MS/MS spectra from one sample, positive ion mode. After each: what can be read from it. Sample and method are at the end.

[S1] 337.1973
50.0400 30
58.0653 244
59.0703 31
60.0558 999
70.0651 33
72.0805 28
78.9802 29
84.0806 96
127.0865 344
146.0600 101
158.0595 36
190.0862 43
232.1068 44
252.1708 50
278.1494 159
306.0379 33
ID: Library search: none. Ranked ion formulas (unconfirmed): C15H25N6O3+ 0.18. Fragments with one fitting formula: 127.0865 C6H11N2O+, 84.0806 C5H10N+, 58.0653 C3H8N+. Observed at 181 s.

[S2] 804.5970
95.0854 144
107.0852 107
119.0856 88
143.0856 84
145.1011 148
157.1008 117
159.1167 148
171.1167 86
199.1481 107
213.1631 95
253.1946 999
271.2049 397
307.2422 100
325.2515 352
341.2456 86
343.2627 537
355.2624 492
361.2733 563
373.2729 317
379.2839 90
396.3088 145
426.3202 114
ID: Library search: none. Formula: undetermined. Fragments with one fitting formula: 171.1167 C13H15+, 159.1167 C12H15+, 157.1008 C12H13+, 145.1011 C11H13+, 143.0856 C11H11+, 119.0856 C9H11+, 107.0852 C8H11+, 95.0854 C7H11+. Observed at 350 s.

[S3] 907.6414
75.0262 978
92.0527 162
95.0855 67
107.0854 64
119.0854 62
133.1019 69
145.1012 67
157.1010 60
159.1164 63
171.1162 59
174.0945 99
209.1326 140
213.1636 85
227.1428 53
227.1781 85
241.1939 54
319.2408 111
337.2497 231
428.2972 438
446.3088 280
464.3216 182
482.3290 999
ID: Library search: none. Formula: undetermined. Fragments with one fitting formula: 171.1162 C13H15+, 159.1164 C12H15+, 157.1010 C12H13+, 145.1012 C11H13+, 119.0854 C9H11+, 107.0854 C8H11+, 95.0855 C7H11+. Observed at 359 s.

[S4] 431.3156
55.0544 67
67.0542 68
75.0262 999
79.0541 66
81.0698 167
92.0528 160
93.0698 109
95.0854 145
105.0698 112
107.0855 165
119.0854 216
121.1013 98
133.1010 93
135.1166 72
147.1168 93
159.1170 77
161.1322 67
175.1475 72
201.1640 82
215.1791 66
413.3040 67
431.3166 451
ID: Best ion formula, uncertain: C27H43O4+. Observed at 393 s.

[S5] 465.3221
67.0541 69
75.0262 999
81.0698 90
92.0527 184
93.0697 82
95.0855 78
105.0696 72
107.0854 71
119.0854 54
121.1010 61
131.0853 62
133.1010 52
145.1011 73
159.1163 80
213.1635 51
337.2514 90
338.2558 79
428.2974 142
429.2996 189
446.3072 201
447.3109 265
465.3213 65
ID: Best ion formula, uncertain: C27H45O6+. This scan alone may not settle the call. Much of the strong signal is not assigned to this ion. Observed at 395 s.

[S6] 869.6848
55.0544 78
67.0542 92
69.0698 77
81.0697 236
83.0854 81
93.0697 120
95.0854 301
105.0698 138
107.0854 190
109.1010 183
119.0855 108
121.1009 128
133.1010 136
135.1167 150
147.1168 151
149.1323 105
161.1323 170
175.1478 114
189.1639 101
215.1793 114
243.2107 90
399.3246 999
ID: Best ion formula, uncertain: C54H93O8+. Class: Steroids and steroid derivatives. (p = 0.86). Observed at 442 s.
Annotated peaks: 55.0544 = C4H7+; 67.0542 = C5H7+; 69.0698 = C5H9+; 81.0697 = C6H9+; 83.0854 = C6H11+; 93.0697 = C7H9+; 95.0854 = C7H11+; 105.0698 = C8H9+; 107.0854 = C8H11+; 109.1010 = C8H13+; 119.0855 = C9H11+; 121.1009 = C9H13+; 133.1010 = C10H13+; 135.1167 = C10H15+; 147.1168 = C11H15+; 149.1323 = C11H17+; 161.1323 = C12H17+; 175.1478 = C13H19+; 189.1639 = C14H21+; 215.1793 = C16H23+; 243.2107 = C18H27+; 399.3246 = C27H43O2+
Possible structures for C27H46O4 [2M+H]+ (probability): 3beta,7beta-Dihydroxy-5beta-cholestan-26-oic acid, CC(CCCC(C)C1CCC2C3C(O)CC4CC(O)CCC4(C)C3CCC12C)C(=O)O: 0.30; not listed: 0.70

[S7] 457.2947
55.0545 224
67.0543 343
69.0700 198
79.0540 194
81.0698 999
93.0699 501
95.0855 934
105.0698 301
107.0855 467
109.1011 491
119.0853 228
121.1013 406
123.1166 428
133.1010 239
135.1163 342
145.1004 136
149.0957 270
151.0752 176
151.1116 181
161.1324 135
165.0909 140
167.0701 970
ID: Best ion formula, uncertain: C28H41O5+. (p = 0.78). Observed at 456 s.
Annotated peaks: 55.0545 = C4H7+; 67.0543 = C5H7+; 69.0700 = C5H9+; 79.0540 = C6H7+; 81.0698 = C6H9+; 93.0699 = C7H9+; 95.0855 = C7H11+; 105.0698 = C8H9+; 107.0855 = C8H11+; 109.1011 = C8H13+; 119.0853 = C9H11+; 121.1013 = C9H13+; 123.1166 = C9H15+; 133.1010 = C10H13+; 135.1163 = C10H15+; 145.1004 = C11H13+; 149.0957 = C10H13O+; 151.0752 = C9H11O2+; 151.1116 = C10H15O+; 161.1324 = C12H17+; 165.0909 = C10H13O2+; 167.0701 = C9H11O3+

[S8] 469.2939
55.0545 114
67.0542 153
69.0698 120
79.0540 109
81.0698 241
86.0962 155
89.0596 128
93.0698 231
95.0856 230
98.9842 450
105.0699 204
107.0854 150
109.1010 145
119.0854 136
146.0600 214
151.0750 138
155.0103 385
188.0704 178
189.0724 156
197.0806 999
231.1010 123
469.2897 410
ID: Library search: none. Formula: undetermined. Fragments with one fitting formula: 119.0854 C9H11+, 109.1010 C8H13+, 107.0854 C8H11+, 105.0699 C8H9+, 95.0856 C7H11+, 93.0698 C7H9+, 89.0596 C4H9O2+, 86.0962 C5H12N+, 81.0698 C6H9+, 79.0540 C6H7+, 69.0698 C5H9+, 67.0542 C5H7+, 55.0545 C4H7+. Often a marker: 86.0962 (leucine or isoleucine immonium); isomers are possible. Observed at 489 s.

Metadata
Sample origin: Mus musculus
Mass spectrometer: Q Exactive
Material: feces
Genotype: Baat knockout
Extract: 70% methanol
Data set: BAAT knockout mouse metabolome
Repository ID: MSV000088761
